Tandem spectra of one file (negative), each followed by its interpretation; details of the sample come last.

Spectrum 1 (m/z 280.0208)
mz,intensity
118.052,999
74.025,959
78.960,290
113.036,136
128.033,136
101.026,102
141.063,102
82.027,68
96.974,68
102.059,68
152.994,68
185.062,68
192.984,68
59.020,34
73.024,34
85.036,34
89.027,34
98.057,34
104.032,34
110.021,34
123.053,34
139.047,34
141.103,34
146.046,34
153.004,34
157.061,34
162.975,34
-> [M+Na-2H]- of C6H14NO8P; best candidate, uncertain: glycero-3-phosphoserine, NC(COP(=O)(O)OCC(O)CO)C(=O)O. Class: Glycerophospholipids. Another ion of the same compound would help confirm this. Confidence 0.54. Retention time: 7.0 min.
Peaks: 128.033 C3H7NNaO3- | 118.052 C4H8NO3- | 113.036 C2H10O3P- | 82.027 C2H5NNaO- | 78.960 O3P- | 74.025 C2H4NO2-

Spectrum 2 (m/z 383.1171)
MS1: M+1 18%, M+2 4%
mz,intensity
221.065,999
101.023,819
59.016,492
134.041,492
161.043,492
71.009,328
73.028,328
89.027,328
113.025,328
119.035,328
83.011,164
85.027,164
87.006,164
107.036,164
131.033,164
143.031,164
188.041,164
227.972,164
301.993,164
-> Composition C14H19N6O5S-; not identified further. Class: 5'-deoxyribonucleosides. This scan alone may not settle the call. Confidence 0.92. Retention time: 7.0 min.
Peaks: 113.025 C5H5O3- | 101.023 C4H5O3-

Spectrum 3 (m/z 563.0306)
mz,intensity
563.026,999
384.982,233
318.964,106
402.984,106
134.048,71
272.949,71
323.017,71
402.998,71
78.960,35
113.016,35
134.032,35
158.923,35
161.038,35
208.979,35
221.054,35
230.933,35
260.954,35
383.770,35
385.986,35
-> Tentative composition C15H21N2O17P2-. Confidence 0.51. Retention time: 7.0 min.
Ranked candidates for C15H22N2O17P2 [M-H]-: O=C1C(O)C(CO)OC(OP(=O)(O)OP(=O)(O)OCC2OC(n3ccc(=O)[nH]c3=O)C(O)C2O)C1O, p=0.24 | O=CC1OC(OP(=O)(O)OP(=O)(O)OCC2OC(n3ccc(=O)[nH]c3=O)C(O)C2O)C(O)C(O)C1O, p=0.10 | O=c1ccn(C2OC(COP(=O)(O)OP(=O)(O)OC3OC(CO)C(O)C(O)C3O)=C(O)C2O)c(=O)[nH]1, p=0.04 | not listed, p=0.62
Peaks: 563.026 C15H21N2O17P2- precursor | 78.960 O3P-

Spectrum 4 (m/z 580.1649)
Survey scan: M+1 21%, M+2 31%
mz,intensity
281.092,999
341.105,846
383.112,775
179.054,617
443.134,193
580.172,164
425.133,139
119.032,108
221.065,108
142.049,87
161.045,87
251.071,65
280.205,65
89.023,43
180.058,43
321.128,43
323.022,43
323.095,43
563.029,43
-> C20H35ClNO16-; most likely C20H35NO16 as [M+Cl]-. No structure assigned. Confidence 0.77. Retention time: 7.0 min.
Ranked candidates for C20H35NO16 [M+Cl]-: alpha-Man-(1->3)-Man-(1->4)-GlcNAc, CC(=O)NC1C(O)OC(CO)C(OC2OC(CO)C(O)C(OC3OC(CO)C(O)C(O)C3O)C2O)C1O, p=0.12 | CC(=O)NC1C(O)OC(CO)C(OC2OC(C(O)CO)C(O)C2OC2OC(CO)C(O)C(O)C2O)C1O, p=0.06 | CC(=O)NC1C(O)OC(CO)C(OC2OC(CO)C(O)C(O)C2OC2OC(CO)C(O)C(O)C2O)C1O, p=0.05 | CC(=O)NC1C(O)OC(CO)C(OC2OC(C(O)CO)C(O)C2OC2OC(C(O)CO)C(O)C2O)C1O, p=0.03 | not listed, p=0.74
Peaks: 443.134 C17H28ClO11- | 341.105 C12H21O11- | 323.095 C12H19O10- | 281.092 C15H18ClO3- | 251.071 C16H11O3- | 221.065 C8H13O7- | 179.054 C6H11O6- | 161.045 C6H9O5- | 142.049 C6H8NO3- | 89.023 C3H5O3-

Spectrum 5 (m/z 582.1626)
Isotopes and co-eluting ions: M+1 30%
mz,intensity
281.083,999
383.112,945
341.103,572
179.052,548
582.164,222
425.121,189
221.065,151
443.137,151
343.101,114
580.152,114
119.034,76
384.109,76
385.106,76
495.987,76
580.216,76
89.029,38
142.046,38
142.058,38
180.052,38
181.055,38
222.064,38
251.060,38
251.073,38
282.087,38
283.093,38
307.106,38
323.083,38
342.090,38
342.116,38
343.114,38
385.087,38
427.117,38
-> Tentative composition C20H35ClNO16-. The selected precursor is its M+2 isotope peak. Confidence 0.69. Retention time: 7.0 min.

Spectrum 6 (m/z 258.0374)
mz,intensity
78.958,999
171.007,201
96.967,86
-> [M-H]- of C6H14NO8P; best candidate, uncertain: glycero-3-phosphoserine, NC(COP(=O)(O)OCC(O)CO)C(=O)O. Class: Glycerophospholipids. Confidence 0.64. Retention time: 7.0 min.
Ranked candidates for C6H14NO8P [M-H]-: glycero-3-phosphoserine, NC(COP(=O)(O)OCC(O)CO)C(=O)O, p=0.64 | NC(COP(=O)(O)OC(CO)CO)C(=O)O, p=0.05 | not listed, p=0.31
Peaks: 171.007 C3H8O6P- (loss of C3H5NO2) | 78.958 O3P-

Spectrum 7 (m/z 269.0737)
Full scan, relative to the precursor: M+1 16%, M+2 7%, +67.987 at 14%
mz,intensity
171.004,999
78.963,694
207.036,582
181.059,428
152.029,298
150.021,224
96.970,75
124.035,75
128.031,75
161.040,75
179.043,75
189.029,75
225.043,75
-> C9H14N2NaO6-; most likely C9H16N2O6 as [M+Na-2H]-. No structure assigned. Class: Carboxylic acids and derivatives. Another ion of the same compound would help confirm this. Confidence 0.88. Retention time: 7.0 min.
Peaks: 181.059 C6H10N2NaO3- (loss of C3H4O3) | 179.043 C6H8N2NaO3- (loss of C3H6O3) | 171.004 C5H3N2O5- (loss of C4H11NaO) | 128.031 C3H7NNaO3-

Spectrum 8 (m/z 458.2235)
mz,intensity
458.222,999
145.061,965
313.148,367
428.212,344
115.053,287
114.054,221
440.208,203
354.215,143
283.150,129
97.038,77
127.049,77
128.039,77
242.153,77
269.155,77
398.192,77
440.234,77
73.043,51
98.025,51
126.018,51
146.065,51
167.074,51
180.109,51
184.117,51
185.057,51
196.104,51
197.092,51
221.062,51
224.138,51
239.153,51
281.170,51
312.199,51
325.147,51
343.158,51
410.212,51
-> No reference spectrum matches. Formula: undetermined. Precursor loses CH2O to 428.212. Fragments with one fitting formula: 98.025 C4H4NO2-. Retention time: 7.0 min.

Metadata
Organism or sample type: Homo sapiens
Mass spectrometer: ABI Sciex 6600 TripleTOF
Preparation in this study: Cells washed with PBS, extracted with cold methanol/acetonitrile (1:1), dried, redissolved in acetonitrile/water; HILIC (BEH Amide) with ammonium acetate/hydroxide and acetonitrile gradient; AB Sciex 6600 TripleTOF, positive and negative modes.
Sample metadata: genotype: circLARP2 knockout; material: Cultured cells; strain: PLC/PRF/5 (PLC) hepatocellular carcinoma cell line; chromatography: HILIC; ACQUITY UPLC BEH Amide (100 x 2.1mm,1.7um)
Title: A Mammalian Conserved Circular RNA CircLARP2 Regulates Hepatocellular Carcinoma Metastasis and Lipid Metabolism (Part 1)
